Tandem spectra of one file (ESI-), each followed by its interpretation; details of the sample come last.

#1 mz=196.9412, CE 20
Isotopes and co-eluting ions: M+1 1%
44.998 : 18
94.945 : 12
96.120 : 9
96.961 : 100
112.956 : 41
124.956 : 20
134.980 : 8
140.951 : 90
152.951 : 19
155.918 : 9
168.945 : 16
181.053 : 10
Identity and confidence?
Reads as inorganic or metal-containing ion. Observed at 489 s.

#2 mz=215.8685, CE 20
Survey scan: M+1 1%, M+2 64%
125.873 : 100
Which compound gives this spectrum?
Reads as inorganic or metal-containing ion. Observed at 489 s.

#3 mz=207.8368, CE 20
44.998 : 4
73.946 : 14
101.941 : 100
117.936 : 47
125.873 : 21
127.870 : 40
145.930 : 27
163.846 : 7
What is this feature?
Reads as inorganic or metal-containing ion. The spectrum may be mixed. Observed at 495 s.

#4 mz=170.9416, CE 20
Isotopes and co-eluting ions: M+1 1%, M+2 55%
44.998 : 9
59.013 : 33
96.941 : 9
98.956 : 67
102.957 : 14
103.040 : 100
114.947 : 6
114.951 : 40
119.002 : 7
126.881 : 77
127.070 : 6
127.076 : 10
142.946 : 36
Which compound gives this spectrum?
Reads as inorganic or metal-containing ion. Observed at 501 s.

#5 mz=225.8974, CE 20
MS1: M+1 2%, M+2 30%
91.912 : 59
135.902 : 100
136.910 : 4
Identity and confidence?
Reads as inorganic or metal-containing ion. Observed at 508 s.

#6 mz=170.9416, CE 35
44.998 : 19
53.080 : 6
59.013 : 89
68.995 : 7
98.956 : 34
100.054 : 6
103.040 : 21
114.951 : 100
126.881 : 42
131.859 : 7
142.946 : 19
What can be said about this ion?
Reads as inorganic or metal-containing ion. The spectrum may be mixed. Observed at 510 s.

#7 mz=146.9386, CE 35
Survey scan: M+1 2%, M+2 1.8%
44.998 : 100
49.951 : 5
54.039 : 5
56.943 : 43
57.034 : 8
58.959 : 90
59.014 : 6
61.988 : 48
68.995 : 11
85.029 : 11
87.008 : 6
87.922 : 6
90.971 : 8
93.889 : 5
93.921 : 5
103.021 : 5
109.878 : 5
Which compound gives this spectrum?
Reads as inorganic or metal-containing ion. A better scan would help confirm this. Observed at 513 s.

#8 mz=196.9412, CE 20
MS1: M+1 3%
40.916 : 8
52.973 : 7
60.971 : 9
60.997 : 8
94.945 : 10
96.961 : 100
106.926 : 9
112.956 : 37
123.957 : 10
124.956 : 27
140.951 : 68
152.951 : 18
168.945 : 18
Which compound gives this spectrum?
Reads as inorganic or metal-containing ion. Observed at 514 s.

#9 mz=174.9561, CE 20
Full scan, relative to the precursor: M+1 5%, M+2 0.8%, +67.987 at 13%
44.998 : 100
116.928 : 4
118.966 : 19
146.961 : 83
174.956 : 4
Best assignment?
Reads as inorganic or metal-containing ion. Observed at 515 s.

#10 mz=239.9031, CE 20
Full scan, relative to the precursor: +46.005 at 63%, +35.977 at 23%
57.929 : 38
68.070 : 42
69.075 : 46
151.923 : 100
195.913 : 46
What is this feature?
Reads as inorganic or metal-containing ion. Observed at 516 s.

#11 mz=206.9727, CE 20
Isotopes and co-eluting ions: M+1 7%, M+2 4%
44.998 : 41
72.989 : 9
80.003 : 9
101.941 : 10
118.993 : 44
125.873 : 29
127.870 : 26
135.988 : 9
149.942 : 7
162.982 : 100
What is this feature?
Reads as inorganic or metal-containing ion. Observed at 517 s.

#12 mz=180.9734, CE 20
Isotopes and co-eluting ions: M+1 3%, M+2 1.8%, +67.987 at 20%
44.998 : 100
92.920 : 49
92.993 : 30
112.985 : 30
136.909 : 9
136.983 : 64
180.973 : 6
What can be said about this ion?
Reads as inorganic or metal-containing ion. Observed at 517 s.

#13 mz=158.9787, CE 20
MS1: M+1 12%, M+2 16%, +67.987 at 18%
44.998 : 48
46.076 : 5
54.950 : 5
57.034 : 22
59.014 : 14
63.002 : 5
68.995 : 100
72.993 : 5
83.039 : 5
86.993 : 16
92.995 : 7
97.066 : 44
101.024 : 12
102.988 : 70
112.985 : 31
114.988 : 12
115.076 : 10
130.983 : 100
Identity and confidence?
Reads as magnesium adduct ion (MgC4H2NO3Na-). Observed at 518 s.

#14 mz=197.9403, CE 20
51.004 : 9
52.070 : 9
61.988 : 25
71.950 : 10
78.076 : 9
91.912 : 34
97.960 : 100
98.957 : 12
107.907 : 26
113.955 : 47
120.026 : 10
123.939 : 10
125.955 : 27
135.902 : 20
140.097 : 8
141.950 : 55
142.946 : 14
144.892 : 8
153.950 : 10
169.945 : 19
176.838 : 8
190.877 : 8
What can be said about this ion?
Reads as inorganic or metal-containing ion. Observed at 519 s.

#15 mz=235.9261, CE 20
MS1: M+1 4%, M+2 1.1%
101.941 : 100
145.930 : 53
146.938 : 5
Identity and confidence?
Reads as inorganic or metal-containing ion. Observed at 520 s.

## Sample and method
Source: Homo sapiens
MS platform: Thermo Orbitrap Fusion Lumos Tribrid
Study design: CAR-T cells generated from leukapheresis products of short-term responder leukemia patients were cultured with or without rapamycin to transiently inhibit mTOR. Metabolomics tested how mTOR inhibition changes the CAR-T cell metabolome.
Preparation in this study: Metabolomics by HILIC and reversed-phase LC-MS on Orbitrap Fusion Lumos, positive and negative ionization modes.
This injection: health: leukemia, short-term responder to CD19 CAR T therapy; treatment: untreated control; material: CAR-T cells; method: reversed-phase negative mode
Title: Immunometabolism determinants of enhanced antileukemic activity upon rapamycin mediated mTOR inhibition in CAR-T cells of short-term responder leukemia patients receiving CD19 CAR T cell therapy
